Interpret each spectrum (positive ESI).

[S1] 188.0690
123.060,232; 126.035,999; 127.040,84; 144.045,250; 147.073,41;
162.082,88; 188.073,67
Composition C9H11NNaO2+; not identified further. This ion alone may not settle the call. Retention 0.4 min.

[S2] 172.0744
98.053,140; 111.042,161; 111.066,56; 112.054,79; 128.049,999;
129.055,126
Candidate ion formulas, none certain: C11H10NO+ 0.25. Fragments with one fitting formula: 128.049 C9H6N+. Retention 0.6 min.

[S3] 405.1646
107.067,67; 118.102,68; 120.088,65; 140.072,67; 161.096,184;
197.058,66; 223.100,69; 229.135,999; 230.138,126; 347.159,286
Tentative composition C16H31NaO8P+. This ion alone may not settle the call. Retention 2.3 min.
Annotated peaks: 161.096: C11H13O+

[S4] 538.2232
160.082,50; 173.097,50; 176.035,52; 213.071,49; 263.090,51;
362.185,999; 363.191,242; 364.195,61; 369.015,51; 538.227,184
Tentative composition C22H37KN5O8+. This ion alone may not settle the call. Retention 2.5 min.
Annotated peaks: 173.097: C12H13O+; 538.227: C22H37KN5O8+ precursor

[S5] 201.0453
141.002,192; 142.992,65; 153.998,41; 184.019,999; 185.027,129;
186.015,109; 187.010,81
[M+Na]+ of C9H10N2S; best candidate, uncertain: N,N-dimethyl-1,3-benzothiazol-2-amine, CN(C)c1nc2ccccc2s1. This ion alone may not settle the call. Retention 2.8 min.
Annotated peaks: 142.992: C7H4NaS+ loss of C2H6N2; 184.019: C9H7NNaS+ loss of NH3

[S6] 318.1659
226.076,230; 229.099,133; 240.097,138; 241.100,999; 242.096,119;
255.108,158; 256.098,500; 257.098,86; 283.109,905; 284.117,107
Probably not a sample metabolite as such: calcium adduct ion, CaC13H30N2O2S+. Retention 3.3 min.

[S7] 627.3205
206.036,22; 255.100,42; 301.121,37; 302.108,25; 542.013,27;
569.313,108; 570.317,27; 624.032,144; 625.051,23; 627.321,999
Tentative composition C26H52NaO15+. This ion alone may not settle the call. Retention 3.3 min.

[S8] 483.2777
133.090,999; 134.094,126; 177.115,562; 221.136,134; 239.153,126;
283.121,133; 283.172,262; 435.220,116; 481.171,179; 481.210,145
Composition C26H43O6S+; not identified further. This scan alone may not settle the call. Much of the strong signal is not assigned to this ion. Retention 3.7 min.

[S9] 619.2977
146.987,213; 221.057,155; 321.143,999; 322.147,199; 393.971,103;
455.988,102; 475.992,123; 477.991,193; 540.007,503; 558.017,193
Tentative composition C24H54NaO12P2+. This scan alone may not settle the call. Much of the strong signal is not assigned to this ion. Retention 4.0 min.

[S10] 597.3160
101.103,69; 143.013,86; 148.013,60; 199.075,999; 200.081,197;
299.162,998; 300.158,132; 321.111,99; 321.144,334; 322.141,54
Tentative composition C24H55O12P2+. This ion alone may not settle the call. Retention 4.0 min.
Annotated peaks: 199.075: C13H11O2+; 321.144: C14H26O6P+

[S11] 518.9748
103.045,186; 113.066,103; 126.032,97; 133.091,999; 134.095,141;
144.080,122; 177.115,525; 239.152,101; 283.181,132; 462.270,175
Not annotated. Retention 4.1 min.

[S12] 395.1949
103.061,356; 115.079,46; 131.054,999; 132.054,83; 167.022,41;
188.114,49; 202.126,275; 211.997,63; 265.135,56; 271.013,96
Tentative composition C23H27N2O4+. This scan alone may not settle the call. Much of the strong signal is not assigned to this ion. Retention 4.5 min.

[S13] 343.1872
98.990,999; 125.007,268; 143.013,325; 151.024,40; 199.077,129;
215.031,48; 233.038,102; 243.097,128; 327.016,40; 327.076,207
Composition C14H32O7P+; not identified further. This ion alone may not settle the call. Much of the strong signal is not assigned to this ion. Retention 4.7 min.

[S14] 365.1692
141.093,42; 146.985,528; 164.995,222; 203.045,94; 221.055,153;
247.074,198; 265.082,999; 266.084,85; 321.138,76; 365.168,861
[M+Na]+ of C14H31O7P, probably bis(2-butoxyethyl) 2-hydroxyethyl phosphate, CCCCOCCOP(=O)(OCCO)OCCOCCCC. Class: Organic phosphoric acids and derivatives. Retention 4.7 min.
Annotated peaks: 146.985: C4H4O4P+; 203.045: C6H13NaO4P+ loss of C8H18O3; 221.055: C6H15NaO5P+ loss of C8H16O2; 265.082: C8H19NaO6P+ loss of C6H12O; 365.168: C14H31NaO7P+ precursor
Candidates for C14H31O7P [M+Na]+, with the chance of each: bis(2-butoxyethyl) 2-hydroxyethyl phosphate, CCCCOCCOP(=O)(OCCO)OCCOCCCC: 74%; other: 26%

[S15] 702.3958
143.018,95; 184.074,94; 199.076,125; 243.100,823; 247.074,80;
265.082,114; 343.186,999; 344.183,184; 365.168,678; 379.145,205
[2M+NH4]+ of C14H31O7P; best candidate, uncertain: bis(2-butoxyethyl) 2-hydroxyethyl phosphate, CCCCOCCOP(=O)(OCCO)OCCOCCCC. Class: Organic phosphoric acids and derivatives. This ion alone may not settle the call. Retention 4.7 min.
Annotated peaks: 199.076: C13H11O2+; 265.082: C10H18O6P+; 343.186: C14H32O7P+

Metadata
Source given for the study: animalia
Instrument: maXis
Preparation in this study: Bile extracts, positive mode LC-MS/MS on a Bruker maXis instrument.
Method: positive mode LC-MS/MS, maXis
Material: bile
Title: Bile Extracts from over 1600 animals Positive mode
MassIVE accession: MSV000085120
